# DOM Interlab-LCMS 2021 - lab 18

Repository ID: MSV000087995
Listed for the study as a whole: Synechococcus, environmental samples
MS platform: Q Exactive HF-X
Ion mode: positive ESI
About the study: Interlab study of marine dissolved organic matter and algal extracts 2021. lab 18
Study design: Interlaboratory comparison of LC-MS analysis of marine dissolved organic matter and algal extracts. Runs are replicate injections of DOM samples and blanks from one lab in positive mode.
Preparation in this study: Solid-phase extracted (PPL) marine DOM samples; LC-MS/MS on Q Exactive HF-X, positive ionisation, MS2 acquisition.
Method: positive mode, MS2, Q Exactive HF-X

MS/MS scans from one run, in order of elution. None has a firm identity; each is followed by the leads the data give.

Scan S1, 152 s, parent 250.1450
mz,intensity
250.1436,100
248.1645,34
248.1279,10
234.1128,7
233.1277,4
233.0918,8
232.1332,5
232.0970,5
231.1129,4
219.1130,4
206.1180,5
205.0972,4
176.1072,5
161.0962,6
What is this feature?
Tentative composition C14H20NO3+.

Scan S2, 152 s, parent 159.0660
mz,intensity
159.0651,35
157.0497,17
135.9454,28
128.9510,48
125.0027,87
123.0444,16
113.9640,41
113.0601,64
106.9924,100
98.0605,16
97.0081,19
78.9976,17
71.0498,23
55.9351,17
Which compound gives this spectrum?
Neutral losses: 2 H2O to 123.0444, CH2O2 to 113.0601. Low-mass fragments fit 98.0605 C5H8NO+, 71.0498 C4H7O+. No formula scored well. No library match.

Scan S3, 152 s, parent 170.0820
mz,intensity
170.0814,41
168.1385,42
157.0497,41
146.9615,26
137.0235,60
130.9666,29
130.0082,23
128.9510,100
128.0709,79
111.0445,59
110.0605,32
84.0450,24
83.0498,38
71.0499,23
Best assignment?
Composition C8H12NO3+; not identified further. (p = 0.99).
Annotated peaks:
170.0814 C8H12NO3+ (precursor)
128.0709 C6H10NO2+ loss of C2H2O
111.0445 C6H7O2+ loss of C2H5NO
110.0605 C6H8NO+ loss of C2H4O2
84.0450 C4H6NO+ loss of C4H6O2
83.0498 C5H7O+ loss of C3H5NO2
71.0499 C4H7O+ loss of C4H5NO2

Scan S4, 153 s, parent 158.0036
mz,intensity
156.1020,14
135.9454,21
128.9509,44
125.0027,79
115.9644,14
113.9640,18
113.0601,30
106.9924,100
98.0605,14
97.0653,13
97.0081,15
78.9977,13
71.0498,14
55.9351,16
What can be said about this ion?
Reads as inorganic or metal-containing ion. This scan alone may not settle the call. (p = 0.78)

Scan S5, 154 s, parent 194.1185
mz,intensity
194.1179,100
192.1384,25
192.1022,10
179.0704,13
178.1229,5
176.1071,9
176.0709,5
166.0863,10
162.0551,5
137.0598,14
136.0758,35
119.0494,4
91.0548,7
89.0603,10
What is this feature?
C11H16NO2+; most likely C11H15NO2 as [M+H]+. No structure assigned. (p = 0.73).
Annotated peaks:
194.1179 C11H16NO2+ (precursor)
176.1071 C11H14NO+ loss of H2O
166.0863 C9H12NO2+ loss of C2H4
137.0598 C8H9O2+ loss of C3H7N
136.0758 C8H10NO+ loss of C3H6O
119.0494 C8H7O+ loss of C3H9NO
91.0548 C7H7+

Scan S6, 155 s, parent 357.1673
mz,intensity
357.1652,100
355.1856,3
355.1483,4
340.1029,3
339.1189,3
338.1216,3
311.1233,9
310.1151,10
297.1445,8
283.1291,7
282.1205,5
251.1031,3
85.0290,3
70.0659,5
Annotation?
Neutral losses: C2H4O2 to 297.1445. Candidate ion formulas, none certain: C16H25N2O7+, score 0.70. The first would be C16H24N2O7 as [M+H]+. Assuming C16H25N2O7+: fragments: 311.1233 C14H19N2O6+, 297.1445 C14H21N2O5+, 283.1291 C13H19N2O5+, 251.1031 C12H15N2O4+, 85.0290 C4H5O2+, 70.0659 C4H8N+. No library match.

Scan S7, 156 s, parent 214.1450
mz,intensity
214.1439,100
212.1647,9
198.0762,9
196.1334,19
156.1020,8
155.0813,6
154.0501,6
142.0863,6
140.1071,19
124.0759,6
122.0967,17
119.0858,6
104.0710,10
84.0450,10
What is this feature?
C11H20NO3+; most likely C11H19NO3 as [M+H]+. No structure assigned. (p = 0.83).
Annotated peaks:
214.1439 C11H20NO3+ (precursor)
196.1334 C11H18NO2+ loss of H2O
156.1020 C8H14NO2+ loss of C3H6O
142.0863 C7H12NO2+ loss of C4H8O
140.1071 C8H14NO+ loss of C3H6O2
124.0759 C7H10NO+ loss of C4H10O2
122.0967 C8H12N+ loss of C3H8O3
119.0858 C9H11+ loss of C2H9NO3
104.0710 C4H10NO2+
84.0450 C4H6NO+

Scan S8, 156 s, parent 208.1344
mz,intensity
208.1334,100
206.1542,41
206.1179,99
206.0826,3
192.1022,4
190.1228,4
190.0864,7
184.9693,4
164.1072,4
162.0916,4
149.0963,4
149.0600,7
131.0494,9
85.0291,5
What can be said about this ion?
Composition C12H18NO2+; not identified further.

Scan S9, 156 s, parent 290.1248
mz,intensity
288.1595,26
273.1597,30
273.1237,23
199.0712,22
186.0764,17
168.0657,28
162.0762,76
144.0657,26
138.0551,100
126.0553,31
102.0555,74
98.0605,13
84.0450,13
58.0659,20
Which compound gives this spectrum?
C12H20NO7+; most likely C12H19NO7 as [M+H]+. No structure assigned. (p = 0.84).
Annotated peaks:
186.0764 C8H12NO4+
168.0657 C8H10NO3+
162.0762 C6H12NO4+
144.0657 C6H10NO3+
138.0551 C7H8NO2+
126.0553 C6H8NO2+
102.0555 C4H8NO2+
98.0605 C5H8NO+
84.0450 C4H6NO+
58.0659 C3H8N+

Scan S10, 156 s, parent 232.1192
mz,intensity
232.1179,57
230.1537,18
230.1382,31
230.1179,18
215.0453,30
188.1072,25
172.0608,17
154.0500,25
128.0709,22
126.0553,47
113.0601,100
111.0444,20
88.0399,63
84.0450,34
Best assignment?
C10H18NO5+; most likely C10H17NO5 as [M+H]+. No structure assigned. (p = 0.82).
Annotated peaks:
232.1179 C10H18NO5+ (precursor)
172.0608 C7H10NO4+ loss of C3H8O
154.0500 C7H8NO3+ loss of C3H10O2
128.0709 C6H10NO2+
126.0553 C6H8NO2+
113.0601 C6H9O2+
111.0444 C6H7O2+
88.0399 C3H6NO2+
84.0450 C4H6NO+

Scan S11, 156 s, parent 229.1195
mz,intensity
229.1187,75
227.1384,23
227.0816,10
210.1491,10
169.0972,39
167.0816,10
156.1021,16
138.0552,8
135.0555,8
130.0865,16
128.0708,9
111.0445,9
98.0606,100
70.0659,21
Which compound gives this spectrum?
C10H17N2O4+; most likely C10H16N2O4 as [M+H]+. No structure assigned. (p = 0.77).
Annotated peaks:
229.1187 C10H17N2O4+ (precursor)
169.0972 C8H13N2O2+ loss of C2H4O2
167.0816 C8H11N2O2+ loss of C2H6O2
156.1021 C8H14NO2+ loss of C2H3NO2
138.0552 C7H8NO2+ loss of C3H9NO2
135.0555 C7H7N2O+ loss of C3H10O3
130.0865 C6H12NO2+ loss of C4H5NO2
128.0708 C6H10NO2+
111.0445 C6H7O2+
98.0606 C5H8NO+
70.0659 C4H8N+

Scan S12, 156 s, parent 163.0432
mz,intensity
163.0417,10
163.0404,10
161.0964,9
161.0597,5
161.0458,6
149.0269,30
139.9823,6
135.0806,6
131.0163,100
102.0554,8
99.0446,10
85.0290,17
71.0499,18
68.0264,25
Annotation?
C6H11O3S+; most likely C6H10O3S as [M+H]+. No structure assigned. (p = 0.70).
Annotated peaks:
163.0417 C6H11O3S+ (precursor)
149.0269 C5H9O3S+ loss of CH2
131.0163 C5H7O2S+ loss of CH4O
99.0446 C5H7O2+ loss of CH4OS
85.0290 C4H5O2+ loss of C2H6OS
71.0499 C4H7O+ loss of C2H4O2S

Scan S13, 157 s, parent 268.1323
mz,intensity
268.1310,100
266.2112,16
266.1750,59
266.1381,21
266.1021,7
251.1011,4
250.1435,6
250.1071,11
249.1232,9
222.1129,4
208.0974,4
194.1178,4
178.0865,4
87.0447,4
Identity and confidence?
Tentative composition C15H19NNaO2+. This ion alone may not settle the call.

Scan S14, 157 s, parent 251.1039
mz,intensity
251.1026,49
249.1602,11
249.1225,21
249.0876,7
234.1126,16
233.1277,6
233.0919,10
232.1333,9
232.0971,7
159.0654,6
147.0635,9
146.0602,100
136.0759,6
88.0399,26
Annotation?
Tentative composition C12H15N2O4+. (p = 0.78).
Annotated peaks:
251.1026 C12H15N2O4+ (precursor)
233.0919 C12H13N2O3+ loss of H2O
159.0654 C7H11O4+ loss of C5H4N2
146.0602 C9H8NO+
136.0759 C8H10NO+
88.0399 C3H6NO2+

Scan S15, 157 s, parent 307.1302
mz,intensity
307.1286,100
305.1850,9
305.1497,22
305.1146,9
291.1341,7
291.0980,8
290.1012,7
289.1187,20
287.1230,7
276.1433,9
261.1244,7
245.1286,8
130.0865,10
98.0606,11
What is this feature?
Composition C15H19N2O5+; not identified further. (p = 0.98).
Annotated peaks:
307.1286 C15H19N2O5+ (precursor)
291.0980 C14H15N2O5+ loss of CH4
290.1012 C15H16NO5+ loss of NH3
289.1187 C15H17N2O4+ loss of H2O
261.1244 C14H17N2O3+ loss of CH2O2
245.1286 C14H17N2O2+ loss of CH2O3
130.0865 C6H12NO2+
98.0606 C5H8NO+

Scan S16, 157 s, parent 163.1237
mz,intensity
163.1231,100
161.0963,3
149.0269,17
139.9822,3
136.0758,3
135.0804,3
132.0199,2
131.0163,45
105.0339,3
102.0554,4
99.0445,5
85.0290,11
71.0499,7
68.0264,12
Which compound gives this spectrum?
No formula scored well. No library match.

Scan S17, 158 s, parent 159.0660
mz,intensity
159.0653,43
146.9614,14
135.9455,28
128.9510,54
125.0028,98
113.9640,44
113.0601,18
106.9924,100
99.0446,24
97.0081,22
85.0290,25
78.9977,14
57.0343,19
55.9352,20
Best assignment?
Tentative composition C7H11O4+. This scan alone may not settle the call. Some main peaks are unassigned, so the spectrum may be mixed.

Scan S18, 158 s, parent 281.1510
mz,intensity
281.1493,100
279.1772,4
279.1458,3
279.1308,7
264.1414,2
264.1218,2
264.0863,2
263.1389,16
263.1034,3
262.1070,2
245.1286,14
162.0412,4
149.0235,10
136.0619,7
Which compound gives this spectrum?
Tentative composition C14H21N2O4+. (p = 0.75).
Annotated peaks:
281.1493 C14H21N2O4+ (precursor)
263.1389 C14H19N2O3+ loss of H2O
245.1286 C14H17N2O2+ loss of 2 H2O
149.0235 C8H5O3+

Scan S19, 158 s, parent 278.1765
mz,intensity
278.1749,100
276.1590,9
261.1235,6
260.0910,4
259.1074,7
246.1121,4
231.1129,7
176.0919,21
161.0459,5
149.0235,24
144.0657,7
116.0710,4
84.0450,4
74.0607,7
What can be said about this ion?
Tentative composition C16H24NO3+.

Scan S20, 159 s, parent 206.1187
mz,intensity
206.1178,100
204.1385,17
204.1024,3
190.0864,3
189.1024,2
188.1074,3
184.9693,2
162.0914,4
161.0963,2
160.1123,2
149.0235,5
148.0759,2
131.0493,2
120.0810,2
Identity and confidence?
Tentative composition C12H16NO2+.

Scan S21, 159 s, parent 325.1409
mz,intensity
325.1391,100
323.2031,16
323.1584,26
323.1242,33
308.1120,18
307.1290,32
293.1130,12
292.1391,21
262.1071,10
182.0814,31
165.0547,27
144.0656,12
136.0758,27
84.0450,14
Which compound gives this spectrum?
C15H21N2O6+; most likely C15H20N2O6 as [M+H]+. No structure assigned. Likely class: Carboxylic acids and derivatives. (p = 0.98).
Annotated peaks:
325.1391 C15H21N2O6+ (precursor)
308.1120 C15H18NO6+ loss of NH3
307.1290 C15H19N2O5+ loss of H2O
293.1130 C14H17N2O5+ loss of CH4O
262.1071 C14H16NO4+ loss of CH5NO2
182.0814 C9H12NO3+
165.0547 C9H9O3+
144.0656 C6H10NO3+
136.0758 C8H10NO+
84.0450 C4H6NO+

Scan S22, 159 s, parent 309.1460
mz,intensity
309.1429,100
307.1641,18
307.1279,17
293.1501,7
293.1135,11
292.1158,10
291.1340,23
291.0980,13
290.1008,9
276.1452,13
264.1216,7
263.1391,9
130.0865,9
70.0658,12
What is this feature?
Neutral losses: H2O to 291.1340, CH2O2 to 263.1391. Low-mass fragments fit 70.0658 C4H8N+. Commonly read as 70.0658 (proline immonium), though other structures fit. No formula scored well. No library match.

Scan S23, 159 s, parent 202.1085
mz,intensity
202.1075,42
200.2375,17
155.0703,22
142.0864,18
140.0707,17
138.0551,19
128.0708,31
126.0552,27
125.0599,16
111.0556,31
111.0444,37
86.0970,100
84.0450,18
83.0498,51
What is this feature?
C9H16NO4+; most likely C9H15NO4 as [M+H]+. No structure assigned. (p = 0.73).
Annotated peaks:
202.1075 C9H16NO4+ (precursor)
155.0703 C8H11O3+ loss of CH5NO
142.0864 C7H12NO2+ loss of C2H4O2
140.0707 C7H10NO2+ loss of C2H6O2
138.0551 C7H8NO2+ loss of C2H8O2
128.0708 C6H10NO2+ loss of C3H6O2
126.0552 C6H8NO2+ loss of C3H8O2
125.0599 C7H9O2+ loss of C2H7NO2
111.0444 C6H7O2+ loss of C3H9NO2
86.0970 C5H12N+
84.0450 C4H6NO+
83.0498 C5H7O+

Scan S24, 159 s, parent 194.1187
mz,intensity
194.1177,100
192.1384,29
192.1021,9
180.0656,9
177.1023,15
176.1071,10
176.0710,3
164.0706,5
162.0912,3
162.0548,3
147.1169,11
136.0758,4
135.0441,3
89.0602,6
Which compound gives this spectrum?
Tentative composition C11H16NO2+.

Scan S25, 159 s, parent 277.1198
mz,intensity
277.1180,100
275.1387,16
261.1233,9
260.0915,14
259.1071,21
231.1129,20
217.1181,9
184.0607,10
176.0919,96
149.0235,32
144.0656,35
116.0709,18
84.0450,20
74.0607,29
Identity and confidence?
Composition C14H17N2O4+; not identified further. (p = 0.99).
Annotated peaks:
277.1180 C14H17N2O4+ (precursor)
260.0915 C14H14NO4+ loss of NH3
259.1071 C14H15N2O3+ loss of H2O
231.1129 C13H15N2O2+ loss of CH2O2
184.0607 C8H10NO4+ loss of C6H7N
149.0235 C8H5O3+
144.0656 C6H10NO3+
116.0709 C5H10NO2+
84.0450 C4H6NO+
74.0607 C3H8NO+

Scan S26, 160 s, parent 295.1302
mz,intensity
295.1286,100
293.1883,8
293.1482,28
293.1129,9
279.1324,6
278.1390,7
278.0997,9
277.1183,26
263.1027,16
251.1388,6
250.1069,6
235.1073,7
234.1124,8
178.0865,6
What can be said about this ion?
C14H19N2O5+; most likely C14H18N2O5 as [M+H]+. No structure assigned. (p = 0.80).
Ranked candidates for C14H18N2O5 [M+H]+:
NC(=O)CCC(C(=O)O)N1C(=O)C2C3CCC(C3)C2C1=O 12%
NC(=O)C(CCC(=O)O)N1C(=O)C2C3CCC(C3)C2C1=O 8%
none of these 80%
Annotated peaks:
295.1286 C14H19N2O5+ (precursor)
277.1183 C14H17N2O4+ loss of H2O
263.1027 C13H15N2O4+ loss of CH4O
251.1388 C13H19N2O3+ loss of CO2
250.1069 C13H16NO4+ loss of CH3NO
235.1073 C12H15N2O3+ loss of C2H4O2
234.1124 C13H16NO3+ loss of CH3NO2
178.0865 C10H12NO2+

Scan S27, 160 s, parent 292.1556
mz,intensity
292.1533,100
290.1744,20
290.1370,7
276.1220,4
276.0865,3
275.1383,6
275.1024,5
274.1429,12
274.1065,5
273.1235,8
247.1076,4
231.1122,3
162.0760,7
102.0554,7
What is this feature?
Tentative composition C16H22NO4+. The call may need more than this one scan. (p = 0.65).
Annotated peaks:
292.1533 C16H22NO4+ (precursor)
276.1220 C15H18NO4+ loss of CH4
274.1429 C16H20NO3+ loss of H2O
162.0760 C6H12NO4+
102.0554 C4H8NO2+

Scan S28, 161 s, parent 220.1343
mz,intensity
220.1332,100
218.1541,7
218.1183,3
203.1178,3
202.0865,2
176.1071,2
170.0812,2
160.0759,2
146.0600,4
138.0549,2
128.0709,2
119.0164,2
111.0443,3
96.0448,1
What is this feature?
Tentative composition C13H18NO2+. (p = 0.58).
Annotated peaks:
220.1332 C13H18NO2+ (precursor)
176.1071 C11H14NO+ loss of C2H4O
160.0759 C10H10NO+ loss of C3H8O
146.0600 C9H8NO+ loss of C4H10O
138.0549 C7H8NO2+ loss of C6H10
128.0709 C6H10NO2+ loss of C7H8
111.0443 C6H7O2+
96.0448 C5H6NO+

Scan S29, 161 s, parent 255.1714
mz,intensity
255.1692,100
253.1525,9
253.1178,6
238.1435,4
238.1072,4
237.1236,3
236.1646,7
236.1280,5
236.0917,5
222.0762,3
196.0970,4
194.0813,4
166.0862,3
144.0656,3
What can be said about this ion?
Tentative composition C13H23N2O3+. This scan alone may not settle the call.
